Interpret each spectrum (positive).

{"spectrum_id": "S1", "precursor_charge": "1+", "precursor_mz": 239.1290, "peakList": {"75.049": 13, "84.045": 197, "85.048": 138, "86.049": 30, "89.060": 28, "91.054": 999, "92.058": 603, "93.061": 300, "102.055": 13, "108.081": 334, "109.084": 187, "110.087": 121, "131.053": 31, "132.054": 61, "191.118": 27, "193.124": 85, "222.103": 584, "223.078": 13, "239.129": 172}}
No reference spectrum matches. No formula scored well. Precursor loses NH3 to 222.103, C5H7NO3 to 110.087. Fragments with one fitting formula: 108.081 C7H10N+, 91.054 C7H7+. RT = 74 s

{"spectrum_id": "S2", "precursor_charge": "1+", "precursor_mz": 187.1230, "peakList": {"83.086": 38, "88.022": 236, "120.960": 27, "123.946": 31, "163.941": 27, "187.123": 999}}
Tentative composition C12H15N2+. RT = 93 s

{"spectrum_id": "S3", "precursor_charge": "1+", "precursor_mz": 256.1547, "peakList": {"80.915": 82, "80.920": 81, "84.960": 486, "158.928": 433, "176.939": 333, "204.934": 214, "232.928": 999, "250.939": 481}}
Likely inorganic or metal-containing ion. RT = 175 s

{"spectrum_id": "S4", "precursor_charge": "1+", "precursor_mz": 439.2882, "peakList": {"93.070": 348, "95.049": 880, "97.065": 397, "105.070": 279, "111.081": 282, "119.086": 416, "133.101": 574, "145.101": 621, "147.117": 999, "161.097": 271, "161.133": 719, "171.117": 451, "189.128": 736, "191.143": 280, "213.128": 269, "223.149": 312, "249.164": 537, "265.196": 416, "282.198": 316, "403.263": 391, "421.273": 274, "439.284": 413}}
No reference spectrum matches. No formula scored well. Fragments with one fitting formula: 171.117 C13H15+, 161.133 C12H17+, 147.117 C11H15+, 145.101 C11H13+, 133.101 C10H13+, 119.086 C9H11+, 111.081 C7H11O+, 105.070 C8H9+, 97.065 C6H9O+, 95.049 C6H7O+, 93.070 C7H9+. RT = 222 s

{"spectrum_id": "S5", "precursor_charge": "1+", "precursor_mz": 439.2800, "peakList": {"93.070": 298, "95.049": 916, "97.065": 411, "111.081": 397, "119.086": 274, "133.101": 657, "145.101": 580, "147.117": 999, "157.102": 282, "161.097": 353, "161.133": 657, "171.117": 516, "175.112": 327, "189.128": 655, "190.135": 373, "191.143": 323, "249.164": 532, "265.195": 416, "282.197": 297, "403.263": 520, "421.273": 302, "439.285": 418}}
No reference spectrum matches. Candidate ion formulas, none certain: C23H39N2O6+, score 0.08. Fragments with one fitting formula: 171.117 C13H15+, 161.133 C12H17+, 147.117 C11H15+, 145.101 C11H13+, 133.101 C10H13+, 119.086 C9H11+, 111.081 C7H11O+, 97.065 C6H9O+, 95.049 C6H7O+, 93.070 C7H9+. RT = 223 s

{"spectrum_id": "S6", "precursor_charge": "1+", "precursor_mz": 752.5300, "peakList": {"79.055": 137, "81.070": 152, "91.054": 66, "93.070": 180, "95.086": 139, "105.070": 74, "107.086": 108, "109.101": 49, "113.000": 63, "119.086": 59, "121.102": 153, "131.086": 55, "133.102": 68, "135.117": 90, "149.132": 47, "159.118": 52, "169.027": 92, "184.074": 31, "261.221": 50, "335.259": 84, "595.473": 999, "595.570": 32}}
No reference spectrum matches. Candidate ion formulas, none certain: C42H74NO10+, score 0.34; C40H75NNaO10+, score 0.08. Fragments with one fitting formula: 159.118 C12H15+, 135.117 C10H15+, 133.102 C10H13+, 131.086 C10H11+, 121.102 C9H13+, 119.086 C9H11+, 107.086 C8H11+, 105.070 C8H9+, 95.086 C7H11+, 93.070 C7H9+, 91.054 C7H7+, 81.070 C6H9+, 79.055 C6H7+. RT = 310 s

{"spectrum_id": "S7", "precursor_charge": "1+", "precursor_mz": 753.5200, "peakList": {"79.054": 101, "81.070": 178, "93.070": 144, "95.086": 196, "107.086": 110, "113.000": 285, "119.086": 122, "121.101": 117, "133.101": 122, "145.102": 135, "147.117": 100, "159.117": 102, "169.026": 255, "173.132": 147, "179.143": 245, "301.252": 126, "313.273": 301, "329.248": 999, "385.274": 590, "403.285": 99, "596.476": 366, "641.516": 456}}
Tentative composition C41H74N2O8P+. This ion alone may not settle the call. RT = 320 s.
Peaks:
- 403.285 = C25H39O4+
- 385.274 = C25H37O3+
- 329.248 = C22H33O2+
- 313.273 = C19H37O3+
- 301.252 = C21H33O+
- 179.143 = C12H19O+
- 173.132 = C13H17+
- 169.026 = C4H10O5P+
- 159.117 = C12H15+
- 147.117 = C11H15+
- 145.102 = C11H13+
- 133.101 = C10H13+
- 121.101 = C9H13+
- 119.086 = C9H11+
- 113.000 = CH6O4P+
- 107.086 = C8H11+
- 95.086 = C7H11+
- 93.070 = C7H9+
- 81.070 = C6H9+
- 79.054 = C6H7+

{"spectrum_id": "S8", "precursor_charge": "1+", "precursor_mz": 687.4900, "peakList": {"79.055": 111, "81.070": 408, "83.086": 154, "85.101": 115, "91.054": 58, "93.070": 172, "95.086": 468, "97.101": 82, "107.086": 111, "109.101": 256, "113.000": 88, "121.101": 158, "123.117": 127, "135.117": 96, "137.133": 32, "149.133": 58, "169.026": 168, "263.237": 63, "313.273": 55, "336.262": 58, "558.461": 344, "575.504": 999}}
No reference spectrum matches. No formula scored well. Fragments with one fitting formula: 149.133 C11H17+, 135.117 C10H15+, 123.117 C9H15+, 121.101 C9H13+, 109.101 C8H13+, 107.086 C8H11+, 97.101 C7H13+, 95.086 C7H11+, 93.070 C7H9+, 91.054 C7H7+, 85.101 C6H13+, 83.086 C6H11+, 81.070 C6H9+, 79.055 C6H7+. RT = 321 s

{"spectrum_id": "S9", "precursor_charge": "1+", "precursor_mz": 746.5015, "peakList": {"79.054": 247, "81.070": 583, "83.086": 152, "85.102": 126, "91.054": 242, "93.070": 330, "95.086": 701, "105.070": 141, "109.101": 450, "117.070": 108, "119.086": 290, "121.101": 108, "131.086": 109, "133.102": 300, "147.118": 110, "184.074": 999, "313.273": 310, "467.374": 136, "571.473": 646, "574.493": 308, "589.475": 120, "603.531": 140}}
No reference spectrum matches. No formula scored well. Fragments with one fitting formula: 133.102 C10H13+, 131.086 C10H11+, 121.101 C9H13+, 119.086 C9H11+, 117.070 C9H9+, 109.101 C8H13+, 105.070 C8H9+, 95.086 C7H11+, 93.070 C7H9+, 91.054 C7H7+, 85.102 C6H13+, 83.086 C6H11+, 81.070 C6H9+, 79.054 C6H7+. RT = 321 s

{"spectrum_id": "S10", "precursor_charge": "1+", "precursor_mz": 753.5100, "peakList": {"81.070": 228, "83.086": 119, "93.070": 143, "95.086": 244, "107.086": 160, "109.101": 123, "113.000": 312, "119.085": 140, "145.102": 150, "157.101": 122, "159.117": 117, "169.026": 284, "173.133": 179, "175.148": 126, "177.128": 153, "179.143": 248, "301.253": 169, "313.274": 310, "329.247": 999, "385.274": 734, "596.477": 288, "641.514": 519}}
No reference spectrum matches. Candidate ion formulas, none certain: C42H74O9P+, score 0.09. Fragments with one fitting formula: 173.133 C13H17+, 159.117 C12H15+, 157.101 C12H13+, 145.102 C11H13+, 119.085 C9H11+, 109.101 C8H13+, 107.086 C8H11+, 95.086 C7H11+, 93.070 C7H9+, 83.086 C6H11+, 81.070 C6H9+. RT = 323 s

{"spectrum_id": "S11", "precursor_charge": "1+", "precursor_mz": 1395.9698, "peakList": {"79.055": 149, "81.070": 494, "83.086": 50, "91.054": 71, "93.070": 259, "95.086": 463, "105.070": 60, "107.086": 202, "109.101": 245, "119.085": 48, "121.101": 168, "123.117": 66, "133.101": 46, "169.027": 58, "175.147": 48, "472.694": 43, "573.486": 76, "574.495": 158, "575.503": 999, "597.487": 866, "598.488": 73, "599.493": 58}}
Ion formula C76H142NaO16P2+; adduct and structure open. This ion alone may not settle the call. Some main peaks are unassigned, so the spectrum may be mixed. RT = 337 s

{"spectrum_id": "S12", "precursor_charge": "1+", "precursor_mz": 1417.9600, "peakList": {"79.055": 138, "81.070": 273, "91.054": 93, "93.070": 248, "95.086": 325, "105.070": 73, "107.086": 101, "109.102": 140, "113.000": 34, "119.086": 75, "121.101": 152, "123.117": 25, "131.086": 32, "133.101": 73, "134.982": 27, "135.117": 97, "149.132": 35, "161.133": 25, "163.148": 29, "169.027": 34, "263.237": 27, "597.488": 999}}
Ion C80H139O16P2+, likely [2M+H]+ of C40H69O8P; structure open. This ion alone may not settle the call. RT = 339 s.
Peaks:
- 135.117 = C10H15+
- 133.101 = C10H13+
- 121.101 = C9H13+
- 119.086 = C9H11+
- 109.102 = C8H13+
- 107.086 = C8H11+
- 105.070 = C8H9+
- 95.086 = C7H11+
- 93.070 = C7H9+
- 91.054 = C7H7+
- 81.070 = C6H9+
- 79.055 = C6H7+

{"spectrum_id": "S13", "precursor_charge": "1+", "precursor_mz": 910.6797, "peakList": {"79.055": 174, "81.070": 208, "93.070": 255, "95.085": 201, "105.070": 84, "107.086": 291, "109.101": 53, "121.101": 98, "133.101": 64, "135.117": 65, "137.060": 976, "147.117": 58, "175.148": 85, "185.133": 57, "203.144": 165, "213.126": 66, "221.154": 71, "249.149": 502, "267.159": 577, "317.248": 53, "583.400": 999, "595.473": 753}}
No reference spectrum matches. No formula scored well. Fragments with one fitting formula: 147.117 C11H15+, 135.117 C10H15+, 133.101 C10H13+, 121.101 C9H13+, 109.101 C8H13+, 107.086 C8H11+, 105.070 C8H9+, 95.085 C7H11+, 93.070 C7H9+, 81.070 C6H9+, 79.055 C6H7+. RT = 341 s

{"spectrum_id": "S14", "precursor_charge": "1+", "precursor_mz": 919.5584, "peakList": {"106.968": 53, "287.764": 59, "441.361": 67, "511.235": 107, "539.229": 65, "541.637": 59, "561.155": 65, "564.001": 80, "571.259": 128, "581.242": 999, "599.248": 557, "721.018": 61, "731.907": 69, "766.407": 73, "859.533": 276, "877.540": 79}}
Tentative composition C55H75N4O8+. RT = 353 s.
Peaks:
- 877.540 = C54H73N2O8+ loss of CH2N2
- 766.407 = C45H56N3O8+
- 571.259 = C37H35N2O4+
- 539.229 = C31H31N4O5+

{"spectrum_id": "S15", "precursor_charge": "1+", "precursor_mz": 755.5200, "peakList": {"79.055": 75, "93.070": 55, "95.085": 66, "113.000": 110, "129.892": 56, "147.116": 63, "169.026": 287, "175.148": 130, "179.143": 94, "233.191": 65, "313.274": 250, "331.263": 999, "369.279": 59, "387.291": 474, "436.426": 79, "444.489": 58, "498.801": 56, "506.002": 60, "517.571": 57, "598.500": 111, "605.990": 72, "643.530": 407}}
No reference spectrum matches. No formula scored well. Fragments with one fitting formula: 95.085 C7H11+, 93.070 C7H9+, 79.055 C6H7+. RT = 378 s

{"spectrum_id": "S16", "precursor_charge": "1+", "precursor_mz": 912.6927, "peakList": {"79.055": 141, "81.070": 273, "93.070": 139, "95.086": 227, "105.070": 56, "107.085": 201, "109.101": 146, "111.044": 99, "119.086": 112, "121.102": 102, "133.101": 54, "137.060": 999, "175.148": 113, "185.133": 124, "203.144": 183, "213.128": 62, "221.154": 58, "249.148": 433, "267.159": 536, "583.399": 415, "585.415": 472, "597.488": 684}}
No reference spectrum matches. No formula scored well. Fragments with one fitting formula: 133.101 C10H13+, 121.102 C9H13+, 119.086 C9H11+, 111.044 C6H7O2+, 109.101 C8H13+, 107.085 C8H11+, 105.070 C8H9+, 95.086 C7H11+, 93.070 C7H9+, 81.070 C6H9+, 79.055 C6H7+. RT = 401 s

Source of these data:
Source: Cucumis melo
Mass spectrometer: Q Exactive
Preparation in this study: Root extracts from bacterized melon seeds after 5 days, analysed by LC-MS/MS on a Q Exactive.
Setting: root position: extremo
Time: 5 days
Material: seed root
Treatment: uninoculated control
Project: Bacterized roots 3
